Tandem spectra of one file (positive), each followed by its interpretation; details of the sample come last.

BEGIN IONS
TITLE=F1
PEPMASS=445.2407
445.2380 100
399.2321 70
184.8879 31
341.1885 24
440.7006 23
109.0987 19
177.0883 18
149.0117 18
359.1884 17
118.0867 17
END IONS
Losses from the precursor: CH2O2 to 399.2321. By mass alone: 118.0867 C5H12NO2+. No formula scored well. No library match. RT 10.2 min.

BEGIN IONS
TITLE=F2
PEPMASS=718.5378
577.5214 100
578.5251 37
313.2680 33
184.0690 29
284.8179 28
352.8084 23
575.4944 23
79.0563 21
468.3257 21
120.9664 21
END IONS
Ion formula C39H77NO8P+; adduct and structure open. RT 10.0 min.

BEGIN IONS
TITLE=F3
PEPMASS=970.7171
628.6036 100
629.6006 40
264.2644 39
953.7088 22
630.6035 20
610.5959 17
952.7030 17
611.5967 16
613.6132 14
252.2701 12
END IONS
Ion C54H100NO13+, likely [M+H]+ of C54H99NO13; structure open. (p = 0.90). RT 9.2 min.
Peaks: 952.7030 C54H98NO12+ | 629.6006 C39H81O5+ | 628.6036 C42H78NO2+ | 613.6132 C39H81O4+ | 611.5967 C39H79O4+

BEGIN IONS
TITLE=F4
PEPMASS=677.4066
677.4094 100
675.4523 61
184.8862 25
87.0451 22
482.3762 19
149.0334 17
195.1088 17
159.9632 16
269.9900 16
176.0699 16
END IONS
By mass alone: 87.0451 C4H7O2+. No formula scored well. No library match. RT 10.5 min.

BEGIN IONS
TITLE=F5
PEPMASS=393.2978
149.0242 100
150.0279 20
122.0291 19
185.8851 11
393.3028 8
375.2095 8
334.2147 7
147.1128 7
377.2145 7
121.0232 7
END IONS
Tentative composition C22H42NaO4+. This scan alone may not settle the call. RT 9.8 min.

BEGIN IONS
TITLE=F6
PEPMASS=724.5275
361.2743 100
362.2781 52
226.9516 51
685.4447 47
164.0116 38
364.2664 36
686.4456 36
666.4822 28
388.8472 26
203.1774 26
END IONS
Tentative composition C41H75NO7P+. RT 13.2 min.

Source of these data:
Acquired on: maXis
Run type: blank
Title: CF Strains Todd Hewitt Agar
